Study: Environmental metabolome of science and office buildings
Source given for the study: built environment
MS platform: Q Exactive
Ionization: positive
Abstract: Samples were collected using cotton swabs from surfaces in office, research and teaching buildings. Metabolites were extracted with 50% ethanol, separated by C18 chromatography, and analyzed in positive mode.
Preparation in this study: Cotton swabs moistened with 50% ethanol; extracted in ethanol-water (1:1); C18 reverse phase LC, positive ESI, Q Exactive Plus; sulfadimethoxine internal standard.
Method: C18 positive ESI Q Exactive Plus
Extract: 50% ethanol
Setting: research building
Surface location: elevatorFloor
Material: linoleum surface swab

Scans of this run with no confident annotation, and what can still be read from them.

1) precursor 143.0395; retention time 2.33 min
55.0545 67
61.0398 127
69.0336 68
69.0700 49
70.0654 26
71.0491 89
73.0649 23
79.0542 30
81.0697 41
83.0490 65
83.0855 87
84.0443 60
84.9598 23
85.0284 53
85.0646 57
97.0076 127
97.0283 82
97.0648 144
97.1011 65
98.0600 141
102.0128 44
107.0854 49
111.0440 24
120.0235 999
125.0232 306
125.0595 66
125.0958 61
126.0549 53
Low-mass fragments fit 98.0600 C5H8NO+, 97.0648 C6H9O+, 84.0443 C4H6NO+, 83.0490 C5H7O+, 71.0491 C4H7O+, 69.0336 C4H5O+.

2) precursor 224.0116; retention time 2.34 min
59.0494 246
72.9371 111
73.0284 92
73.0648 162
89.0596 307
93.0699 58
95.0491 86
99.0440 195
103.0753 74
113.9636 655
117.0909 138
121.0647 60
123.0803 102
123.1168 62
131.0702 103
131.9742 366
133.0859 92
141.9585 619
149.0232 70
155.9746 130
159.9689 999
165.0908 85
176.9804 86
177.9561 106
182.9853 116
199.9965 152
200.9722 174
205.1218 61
Probably not a sample metabolite as such: iron adduct ion, FeC7H10N3O2+. Confidence 0.86.

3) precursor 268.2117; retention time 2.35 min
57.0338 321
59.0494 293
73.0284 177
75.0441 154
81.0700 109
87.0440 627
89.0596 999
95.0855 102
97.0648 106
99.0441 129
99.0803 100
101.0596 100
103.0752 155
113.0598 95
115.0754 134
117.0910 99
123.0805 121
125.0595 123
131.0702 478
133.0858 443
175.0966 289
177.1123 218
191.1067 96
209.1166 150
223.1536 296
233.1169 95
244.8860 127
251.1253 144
Best ion formula, uncertain: C12H30NO5+. The call may need more than this one scan. Confidence 0.75.
Peaks:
- 57.0338 = C3H5O+
- 59.0494 = C3H7O+
- 73.0284 = C3H5O2+ (loss of C9H25NO3)
- 75.0441 = C3H7O2+ (loss of C9H23NO3)
- 81.0700 = C6H9+ (loss of C6H21NO5)
- 87.0440 = C4H7O2+ (loss of C8H23NO3)
- 89.0596 = C4H9O2+ (loss of C8H21NO3)
- 95.0855 = C7H11+ (loss of C5H19NO5)
- 97.0648 = C6H9O+ (loss of C6H21NO4)
- 99.0441 = C5H7O2+ (loss of C7H23NO3)
- 99.0803 = C6H11O+ (loss of C6H19NO4)
- 101.0596 = C5H9O2+ (loss of C7H21NO3)
- 103.0752 = C5H11O2+ (loss of C7H19NO3)
- 113.0598 = C6H9O2+ (loss of C6H21NO3)
- 115.0754 = C6H11O2+ (loss of C6H19NO3)
- 117.0910 = C6H13O2+ (loss of C6H17NO3)
- 123.0805 = C8H11O+ (loss of C4H19NO4)
- 125.0595 = C7H9O2+ (loss of C5H21NO3)
- 131.0702 = C6H11O3+ (loss of C6H19NO2)
- 223.1536 = C10H23O5+ (loss of C2H7N)

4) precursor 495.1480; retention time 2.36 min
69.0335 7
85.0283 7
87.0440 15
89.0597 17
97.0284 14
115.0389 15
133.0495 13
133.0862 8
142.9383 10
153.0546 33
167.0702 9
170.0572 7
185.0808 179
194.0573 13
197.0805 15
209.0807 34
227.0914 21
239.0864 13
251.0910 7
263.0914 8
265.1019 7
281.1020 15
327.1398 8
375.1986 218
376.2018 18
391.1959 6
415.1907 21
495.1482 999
Best ion formula, uncertain: C23H27O12+. Another ion of the same compound would help confirm this. Confidence 0.58.
Peaks:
- 87.0440 = C4H7O2+
- 89.0597 = C4H9O2+
- 97.0284 = C5H5O2+
- 115.0389 = C5H7O3+
- 133.0495 = C5H9O4+
- 153.0546 = C8H9O3+
- 167.0702 = C9H11O3+
- 185.0808 = C9H13O4+
- 197.0805 = C10H13O4+
- 209.0807 = C11H13O4+
- 227.0914 = C11H15O5+
- 281.1020 = C14H17O6+
- 495.1482 = precursor

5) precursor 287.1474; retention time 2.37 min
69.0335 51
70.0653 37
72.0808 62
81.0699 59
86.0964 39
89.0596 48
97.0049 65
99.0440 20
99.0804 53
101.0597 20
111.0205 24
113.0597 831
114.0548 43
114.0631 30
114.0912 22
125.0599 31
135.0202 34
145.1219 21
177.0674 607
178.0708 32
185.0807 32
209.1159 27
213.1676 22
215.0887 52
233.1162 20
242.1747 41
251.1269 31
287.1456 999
Low-mass fragments fit 114.0548 C5H8NO2+, 113.0597 C6H9O2+, 99.0804 C6H11O+, 89.0596 C4H9O2+, 81.0699 C6H9+, 72.0808 C4H10N+, 69.0335 C4H5O+.

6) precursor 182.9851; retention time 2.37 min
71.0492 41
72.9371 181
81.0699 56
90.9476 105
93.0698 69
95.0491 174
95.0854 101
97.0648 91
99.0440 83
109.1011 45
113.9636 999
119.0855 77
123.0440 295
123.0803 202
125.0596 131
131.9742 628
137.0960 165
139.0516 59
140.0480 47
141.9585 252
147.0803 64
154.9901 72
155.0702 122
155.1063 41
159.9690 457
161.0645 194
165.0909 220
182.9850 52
Probably not a sample metabolite as such: iron adduct ion, FeC5H7N2O2+. Confidence 0.88.

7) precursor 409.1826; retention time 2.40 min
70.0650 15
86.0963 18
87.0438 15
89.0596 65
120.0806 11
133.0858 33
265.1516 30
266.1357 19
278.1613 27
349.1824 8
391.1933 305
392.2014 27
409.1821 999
Low-mass fragments fit 89.0596 C4H9O2+, 86.0963 C5H12N+.

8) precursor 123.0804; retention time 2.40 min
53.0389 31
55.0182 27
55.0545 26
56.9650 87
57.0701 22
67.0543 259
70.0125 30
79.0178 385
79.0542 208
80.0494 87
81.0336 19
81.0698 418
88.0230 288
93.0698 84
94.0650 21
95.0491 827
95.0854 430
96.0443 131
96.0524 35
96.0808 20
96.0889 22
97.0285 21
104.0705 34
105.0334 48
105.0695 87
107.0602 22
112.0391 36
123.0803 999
Likely formula C8H10O ([M+H]+, ion C8H11O+). Confidence 0.85.
Peaks:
- 67.0543 = C5H7+ (loss of C3H4O)
- 79.0178 = C5H3O+ (loss of C3H8)
- 79.0542 = C6H7+ (loss of C2H4O)
- 81.0698 = C6H9+ (loss of C2H2O)
- 93.0698 = C7H9+ (loss of CH2O)
- 95.0491 = C6H7O+ (loss of C2H4)
- 95.0854 = C7H11+ (loss of CO)
- 105.0695 = C8H9+ (loss of H2O)
- 123.0803 = precursor

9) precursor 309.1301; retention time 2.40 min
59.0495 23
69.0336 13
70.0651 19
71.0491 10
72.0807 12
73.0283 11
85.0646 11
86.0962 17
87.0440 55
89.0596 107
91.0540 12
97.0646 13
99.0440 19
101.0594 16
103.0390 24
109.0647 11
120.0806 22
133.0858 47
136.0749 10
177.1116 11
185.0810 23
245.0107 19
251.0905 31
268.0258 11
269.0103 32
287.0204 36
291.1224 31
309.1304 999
Low-mass fragments fit 120.0806 C8H10N+, 109.0647 C7H9O+, 103.0390 C4H7O3+, 101.0594 C5H9O2+, 99.0440 C5H7O2+, 97.0646 C6H9O+, 91.0540 C7H7+, 89.0596 C4H9O2+, 87.0440 C4H7O2+, 86.0962 C5H12N+, 85.0646 C5H9O+, 73.0283 C3H5O2+, 72.0807 C4H10N+, 71.0491 C4H7O+, 70.0651 C4H8N+, 69.0336 C4H5O+, 59.0495 C3H7O+. Formula candidates: C12H25N2O3S2+ (69% of fragment height).

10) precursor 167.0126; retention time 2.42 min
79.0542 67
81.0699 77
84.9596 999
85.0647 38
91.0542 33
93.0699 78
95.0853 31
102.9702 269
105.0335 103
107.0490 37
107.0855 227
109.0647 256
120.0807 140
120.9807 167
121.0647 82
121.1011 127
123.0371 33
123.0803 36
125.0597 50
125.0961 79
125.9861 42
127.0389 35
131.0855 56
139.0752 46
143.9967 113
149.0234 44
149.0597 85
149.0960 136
Probably not a sample metabolite as such: calcium adduct ion, CaC5H7N2O2+. Confidence 0.54.

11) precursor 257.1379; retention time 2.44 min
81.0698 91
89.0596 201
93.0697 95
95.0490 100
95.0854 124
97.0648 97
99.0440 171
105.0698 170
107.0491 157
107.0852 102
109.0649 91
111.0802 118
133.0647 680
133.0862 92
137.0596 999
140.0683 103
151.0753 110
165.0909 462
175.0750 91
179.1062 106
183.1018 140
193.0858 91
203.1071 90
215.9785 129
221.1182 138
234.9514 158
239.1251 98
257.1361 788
Mass differences fit C6H10O4 to 111.0802, C6H10O5 to 95.0854. Formula candidates: C13H21O5+ (80% of fragment height). Top candidate: [M+H]+ of C13H20O5. Under C13H21O5+: assigned ions: 203.1071 C13H15O2+, 193.0858 C11H13O3+, 183.1018 C10H15O3+, 179.1062 C11H15O2+, 175.0750 C11H11O2+, 165.0909 C10H13O2+, 151.0753 C9H11O2+, 137.0596 C8H9O2+, 133.0647 C9H9O+, 111.0802 C7H11O+, 109.0649 C7H9O+, 107.0852 C8H11+, 107.0491 C7H7O+, 105.0698 C8H9+, 99.0440 C5H7O2+, 97.0648 C6H9O+, 95.0854 C7H11+, 95.0490 C6H7O+, 93.0697 C7H9+, 89.0596 C4H9O2+, 81.0698 C6H9+.

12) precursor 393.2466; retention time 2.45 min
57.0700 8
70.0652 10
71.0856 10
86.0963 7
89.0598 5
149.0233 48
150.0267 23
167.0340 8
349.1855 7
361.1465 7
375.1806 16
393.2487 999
[M+Na]+ of C18H34N4O4; best candidate, uncertain: N'-[6-[(6-amino-6-oxohexanoyl)amino]hexyl]hexanediamide, NC(=O)CCCCC(=O)NCCCCCCNC(=O)CCCCC(N)=O. Another ion of the same compound would help confirm this. Confidence 0.66.
Peaks:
- 57.0700 = C4H9+
- 70.0652 = C4H8N+
- 71.0856 = C5H11+
- 86.0963 = C5H12N+
- 149.0233 = C8H5O3+
- 167.0340 = C8H7O4+
- 349.1855 = C15H26N4NaO4+ (loss of C3H8)
- 393.2487 = precursor

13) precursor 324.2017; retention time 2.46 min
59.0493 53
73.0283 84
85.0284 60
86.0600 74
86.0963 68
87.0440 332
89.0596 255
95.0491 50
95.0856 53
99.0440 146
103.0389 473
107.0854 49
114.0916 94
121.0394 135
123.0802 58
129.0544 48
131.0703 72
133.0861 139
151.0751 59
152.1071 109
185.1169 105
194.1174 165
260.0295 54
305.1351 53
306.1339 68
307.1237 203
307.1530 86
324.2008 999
Best ion formula, uncertain: C14H30NO7+. The call may need more than this one scan. Confidence 0.68.
Peaks:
- 59.0493 = C3H7O+
- 73.0283 = C3H5O2+
- 85.0284 = C4H5O2+
- 87.0440 = C4H7O2+
- 89.0596 = C4H9O2+
- 95.0491 = C6H7O+
- 95.0856 = C7H11+
- 99.0440 = C5H7O2+
- 103.0389 = C4H7O3+
- 107.0854 = C8H11+
- 123.0802 = C8H11O+
- 129.0544 = C6H9O3+ (loss of C8H21NO4)
- 131.0703 = C6H11O3+ (loss of C8H19NO4)
- 151.0751 = C9H11O2+ (loss of C5H19NO5)
- 152.1071 = C9H14NO+ (loss of C5H16O6)
- 194.1174 = C11H16NO2+ (loss of C3H14O5)
- 324.2008 = precursor

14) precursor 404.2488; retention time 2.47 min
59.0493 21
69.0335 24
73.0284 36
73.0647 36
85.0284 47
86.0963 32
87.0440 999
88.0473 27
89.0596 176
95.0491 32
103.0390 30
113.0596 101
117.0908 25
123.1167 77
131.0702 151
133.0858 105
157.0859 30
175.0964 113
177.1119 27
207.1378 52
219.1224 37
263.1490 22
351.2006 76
Best ion formula, uncertain: C16H38NO10+. Another ion of the same compound would help confirm this. Confidence 0.83.
Peaks:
- 85.0284 = C4H5O2+
- 87.0440 = C4H7O2+
- 89.0596 = C4H9O2+
- 113.0596 = C6H9O2+
- 123.1167 = C9H15+
- 131.0702 = C6H11O3+
- 175.0964 = C8H15O4+
- 207.1378 = C13H19O2+ (loss of C3H19NO8)
- 351.2006 = C16H31O8+ (loss of 2 H2O + NH3)

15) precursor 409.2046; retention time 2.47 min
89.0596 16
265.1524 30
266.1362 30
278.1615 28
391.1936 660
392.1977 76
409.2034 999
Mass differences fit H2O to 391.1936.

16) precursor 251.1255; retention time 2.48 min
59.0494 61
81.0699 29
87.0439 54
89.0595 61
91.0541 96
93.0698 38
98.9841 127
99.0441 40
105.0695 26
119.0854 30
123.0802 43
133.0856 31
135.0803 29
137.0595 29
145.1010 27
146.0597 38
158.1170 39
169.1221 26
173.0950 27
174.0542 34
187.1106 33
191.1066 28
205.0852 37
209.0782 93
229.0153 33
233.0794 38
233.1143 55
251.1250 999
Mass differences fit H2O to 233.1143, C3H6 to 209.0782, CH2O2 + H2O to 187.1106. Low-mass fragments fit 169.1221 C10H17O2+, 123.0802 C8H11O+, 105.0695 C8H9+, 99.0441 C5H7O2+, 93.0698 C7H9+, 89.0595 C4H9O2+, 87.0439 C4H7O2+, 81.0699 C6H9+, 59.0494 C3H7O+.

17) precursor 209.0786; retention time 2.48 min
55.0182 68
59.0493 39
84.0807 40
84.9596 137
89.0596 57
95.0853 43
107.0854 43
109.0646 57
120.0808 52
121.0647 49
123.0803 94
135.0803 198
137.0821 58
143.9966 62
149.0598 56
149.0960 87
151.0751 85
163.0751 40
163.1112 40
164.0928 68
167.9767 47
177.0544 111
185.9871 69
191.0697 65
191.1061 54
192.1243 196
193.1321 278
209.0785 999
Low-mass fragments fit 137.0821 C6H9N4+, 123.0803 C8H11O+, 109.0646 C7H9O+, 107.0854 C8H11+, 95.0853 C7H11+, 89.0596 C4H9O2+, 59.0493 C3H7O+, 55.0182 C3H3O+.

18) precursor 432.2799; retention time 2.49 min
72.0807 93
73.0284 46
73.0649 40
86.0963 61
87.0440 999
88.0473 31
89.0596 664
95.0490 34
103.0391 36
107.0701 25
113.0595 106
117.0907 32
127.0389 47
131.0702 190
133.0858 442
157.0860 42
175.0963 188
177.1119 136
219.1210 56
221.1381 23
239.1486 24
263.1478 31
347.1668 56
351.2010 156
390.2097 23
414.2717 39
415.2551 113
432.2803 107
Likely Nonaethylene glycol, OCCOCCOCCOCCOCCOCCOCCOCCOCCO (C18H38O10, [M+NH4]+). Confidence 0.76.
Peaks:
- 73.0284 = C3H5O2+
- 73.0649 = C4H9O+
- 87.0440 = C4H7O2+
- 89.0596 = C4H9O2+
- 113.0595 = C6H9O2+
- 127.0389 = C6H7O3+
- 131.0702 = C6H11O3+
- 157.0860 = C8H13O3+
- 175.0963 = C8H15O4+
- 177.1119 = C8H17O4+
- 351.2010 = C16H31O8+ (loss of C2H11NO2)
- 415.2551 = C18H39O10+ (loss of NH3)
- 432.2803 = precursor
Candidates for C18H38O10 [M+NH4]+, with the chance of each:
- Nonaethylene glycol, OCCOCCOCCOCCOCCOCCOCCOCCOCCO: 76%
- something else: 24%

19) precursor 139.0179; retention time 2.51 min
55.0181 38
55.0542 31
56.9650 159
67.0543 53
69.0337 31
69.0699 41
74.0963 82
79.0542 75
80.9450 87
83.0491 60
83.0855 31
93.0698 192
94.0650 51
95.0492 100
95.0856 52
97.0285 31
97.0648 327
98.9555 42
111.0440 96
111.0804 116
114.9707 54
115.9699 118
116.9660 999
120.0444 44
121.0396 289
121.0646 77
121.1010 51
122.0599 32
No confident match or formula.
